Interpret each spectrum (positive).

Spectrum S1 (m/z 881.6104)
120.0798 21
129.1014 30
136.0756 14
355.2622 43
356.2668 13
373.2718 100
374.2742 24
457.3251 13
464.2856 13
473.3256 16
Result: Fragments with one fitting formula: 136.0756 C8H10NO+, 120.0798 C8H10N+. Commonly read as 120.0798 (phenylalanine immonium), though other structures fit. RT 6.8 min.

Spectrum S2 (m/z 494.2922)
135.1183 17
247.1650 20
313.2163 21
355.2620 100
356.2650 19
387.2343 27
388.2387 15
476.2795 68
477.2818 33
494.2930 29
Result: Mass differences fit H2O to 476.2795. RT 7.0 min.

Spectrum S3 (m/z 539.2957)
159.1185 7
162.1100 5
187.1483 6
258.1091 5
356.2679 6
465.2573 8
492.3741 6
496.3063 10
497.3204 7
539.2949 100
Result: Best ion formula, uncertain: C30H44NaO7+. A better scan would help confirm this. RT 6.9 min.

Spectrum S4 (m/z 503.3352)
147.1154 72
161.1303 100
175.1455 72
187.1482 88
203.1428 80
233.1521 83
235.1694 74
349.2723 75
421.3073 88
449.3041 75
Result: C30H47O6+; most likely C30H46O6 as [M+H]+. No structure assigned. RT 7.0 min.
Assigned peaks: 449.3041 = C30H41O3+ loss of 3 H2O; 421.3073 = C29H41O2+ loss of CH6O4; 349.2723 = C22H37O3+; 235.1694 = C15H23O2+; 233.1521 = C15H21O2+; 203.1428 = C14H19O+; 187.1482 = C14H19+; 147.1154 = C11H15+
Structure candidates for C30H46O6 [M+H]+, most likely first: ilexgeninA, CC1CCC2(C(=O)O)CCC3(C)C(=CCC4C5(C)CCC(O)C(C)(C(=O)O)C5CCC43C)C2C1(C)O, p=0.20; not listed, p=0.80

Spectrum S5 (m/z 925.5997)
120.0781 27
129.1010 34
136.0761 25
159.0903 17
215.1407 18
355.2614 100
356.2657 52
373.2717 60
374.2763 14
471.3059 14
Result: Fragments with one fitting formula: 136.0761 C8H10NO+. Commonly read as 136.0761 (tyrosine immonium), though other structures fit. RT 6.9 min.

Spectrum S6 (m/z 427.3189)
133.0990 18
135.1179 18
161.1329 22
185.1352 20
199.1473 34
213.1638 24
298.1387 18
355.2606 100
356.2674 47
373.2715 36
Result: Best ion formula, uncertain: C28H43O3+. Some main peaks are unassigned, so the spectrum may be mixed. RT 6.9 min.

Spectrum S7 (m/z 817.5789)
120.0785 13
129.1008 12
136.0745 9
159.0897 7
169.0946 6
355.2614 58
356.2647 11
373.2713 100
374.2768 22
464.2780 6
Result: Unknown. RT 6.8 min.

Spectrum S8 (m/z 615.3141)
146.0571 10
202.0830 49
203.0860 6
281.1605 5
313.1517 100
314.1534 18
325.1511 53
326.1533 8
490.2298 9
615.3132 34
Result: [M+Na]+ of C33H44N4O6, probably Urobilinogen, CCC1=C(C)C(Cc2[nH]c(Cc3[nH]c(CC4NC(=O)C(C)=C4CC)c(C)c3CCC(=O)O)c(CCC(=O)O)c2C)NC1=O. Likely class: Tetrapyrroles and derivatives. RT 7.0 min.
Assigned peaks: 615.3132 = C33H44N4NaO6+ precursor; 202.0830 = C10H13NNaO2+; 146.0571 = C7H9NNaO+
Structure candidates for C33H44N4O6 [M+Na]+, most likely first: Urobilinogen, CCC1=C(C)C(Cc2[nH]c(Cc3[nH]c(CC4NC(=O)C(C)=C4CC)c(C)c3CCC(=O)O)c(CCC(=O)O)c2C)NC1=O, p=0.72; CCC1=C(C)C(Cc2[nH]c(Cc3[nH]c(CC4NC(=O)C(CC)=C4C)c(C)c3CCC(=O)O)c(CCC(=O)O)c2C)NC1=O, p=0.08; not listed, p=0.20

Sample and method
Organism: Mus musculus
Acquired on: maXis
Study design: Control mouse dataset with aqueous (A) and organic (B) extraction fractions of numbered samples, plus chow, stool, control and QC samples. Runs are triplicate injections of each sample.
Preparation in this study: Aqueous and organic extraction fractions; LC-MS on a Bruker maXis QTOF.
Extract: aqueous
Study: Mouse dataset
